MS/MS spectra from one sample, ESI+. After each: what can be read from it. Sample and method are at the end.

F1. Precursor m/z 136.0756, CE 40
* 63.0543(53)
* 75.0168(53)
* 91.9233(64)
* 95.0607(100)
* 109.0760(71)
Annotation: Tentative composition C8H10NO+. Much of the strong signal is not assigned to this ion. Elutes at 1432 s.

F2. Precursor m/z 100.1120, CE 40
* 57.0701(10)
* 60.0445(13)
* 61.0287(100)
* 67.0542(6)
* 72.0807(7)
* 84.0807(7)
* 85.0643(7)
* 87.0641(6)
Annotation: Tentative composition C6H14N+. Much of the strong signal is not assigned to this ion. Elutes at 1421 s.

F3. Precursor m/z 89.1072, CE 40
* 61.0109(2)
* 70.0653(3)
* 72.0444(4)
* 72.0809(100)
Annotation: Likely formula C4H12N2 ([M+H]+, ion C4H13N2+). Likely class: Organonitrogen compounds. The spectrum may be mixed. Elutes at 1430 s.
Peak assignments: 72.0809 = C4H10N+ loss of NH3
Ranked candidates for C4H12N2 [M+H]+: 0.18 Putrescine, NCCCCN; 0.09 1,1-Dimethylethylenediamine, CN(C)CCN; 0.73 other

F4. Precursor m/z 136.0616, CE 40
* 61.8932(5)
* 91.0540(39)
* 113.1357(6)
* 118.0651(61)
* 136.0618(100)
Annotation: Tentative composition C5H6N5+. The spectrum may be mixed. Elutes at 1438 s.

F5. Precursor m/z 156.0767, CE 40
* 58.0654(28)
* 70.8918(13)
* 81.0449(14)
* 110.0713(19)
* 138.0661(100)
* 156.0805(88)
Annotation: Ranked ion formulas (unconfirmed): C6H10N3O2+ (87% of fragment height). The first would be C6H9N3O2 as [M+H]+. If C6H10N3O2+: main product ions: 138.0661 C6H8N3O+, 110.0713 C5H8N3+, 81.0449 C4H5N2+, 58.0654 C3H8N+. Neutral losses: H2O to 138.0661. The spectrum may be mixed. Elutes at 1438 s.

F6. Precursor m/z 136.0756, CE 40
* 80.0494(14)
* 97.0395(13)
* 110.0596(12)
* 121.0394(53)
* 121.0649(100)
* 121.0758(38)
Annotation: Tentative composition C8H10NO+. Elutes at 1417 s.

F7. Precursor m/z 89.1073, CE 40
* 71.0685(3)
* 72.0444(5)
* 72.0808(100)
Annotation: [M+H]+ of C4H12N2; best candidate, uncertain: Putrescine, NCCCCN. Likely class: Organonitrogen compounds. The spectrum may be mixed. Elutes at 1417 s.
Peak assignments: 72.0808 = C4H10N+ loss of NH3
Ranked candidates for C4H12N2 [M+H]+: 0.67 Putrescine, NCCCCN; 0.33 other

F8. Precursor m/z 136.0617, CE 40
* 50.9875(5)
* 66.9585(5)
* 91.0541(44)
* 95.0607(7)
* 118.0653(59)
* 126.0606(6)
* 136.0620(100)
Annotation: Tentative composition C5H6N5+. This scan alone may not settle the call. The spectrum may be mixed. Elutes at 1425 s.

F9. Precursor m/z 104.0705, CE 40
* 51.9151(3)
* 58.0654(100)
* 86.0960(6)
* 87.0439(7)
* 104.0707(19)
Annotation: Likely formula C4H9NO2 ([M+H]+, ion C4H10NO2+). Likely class: Carboxylic acids and derivatives. Elutes at 1434 s.
Peak assignments: 58.0654 = C3H8N+ loss of CH2O2; 87.0439 = C4H7O2+ loss of NH3; 104.0707 = C4H10NO2+ (precursor)
Ranked candidates for C4H9NO2 [M+H]+: 0.30 Dimethylglycine, CN(C)CC(=O)O; 0.08 N-Ethylglycine, CCNCC(=O)O; 0.05 2-aminobutyric acid, CCC(N)C(=O)O; 0.57 other

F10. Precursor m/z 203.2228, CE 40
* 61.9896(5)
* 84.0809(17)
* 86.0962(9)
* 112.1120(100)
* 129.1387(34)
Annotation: [M+H]+ of C10H26N4, probably Spermine, NCCCNCCCCNCCCN. Much of the strong signal is not assigned to this ion. Elutes at 1419 s.

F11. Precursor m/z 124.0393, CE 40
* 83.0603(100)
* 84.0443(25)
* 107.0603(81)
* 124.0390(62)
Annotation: Tentative composition C6H6NO2+. The spectrum may be mixed. Elutes at 1436 s.

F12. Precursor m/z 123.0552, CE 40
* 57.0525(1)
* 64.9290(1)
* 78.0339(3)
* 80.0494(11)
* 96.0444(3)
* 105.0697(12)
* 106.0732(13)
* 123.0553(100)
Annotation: Composition C6H7N2O+; not identified further. Elutes at 1427 s.

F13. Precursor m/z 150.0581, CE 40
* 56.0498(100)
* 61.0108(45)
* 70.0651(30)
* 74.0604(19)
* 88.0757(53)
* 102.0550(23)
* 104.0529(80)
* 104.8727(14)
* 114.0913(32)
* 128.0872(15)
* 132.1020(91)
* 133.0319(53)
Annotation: [M+H]+ of C5H11NO2S, probably Methionine, CSCCC(N)C(=O)O. Elutes at 1429 s.
Peak assignments: 56.0498 = C3H6N+ loss of C2H6O2S; 61.0108 = C2H5S+ loss of C3H7NO2; 70.0651 = C4H8N+ loss of CH4O2S; 74.0604 = C3H8NO+ loss of C2H4OS; 88.0757 = C4H10NO+ loss of CH2OS; 102.0550 = C4H8NO2+ loss of CH4S; 104.0529 = C4H10NS+ loss of CH2O2; 133.0319 = C5H9O2S+ loss of NH3
Ranked candidates for C5H11NO2S [M+H]+: 0.81 Methionine, CSCCC(N)C(=O)O; 0.19 other

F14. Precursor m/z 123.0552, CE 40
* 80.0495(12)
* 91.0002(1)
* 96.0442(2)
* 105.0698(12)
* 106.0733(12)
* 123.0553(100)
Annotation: Tentative composition C6H7N2O+. Elutes at 1414 s.

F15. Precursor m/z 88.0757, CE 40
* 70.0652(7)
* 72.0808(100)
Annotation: Composition C4H10NO+; not identified further. Possibly formed in the source. Elutes at 1427 s.

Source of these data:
Species: Mus musculus
Acquired on: Thermo Q Exactive Orbitrap
Sample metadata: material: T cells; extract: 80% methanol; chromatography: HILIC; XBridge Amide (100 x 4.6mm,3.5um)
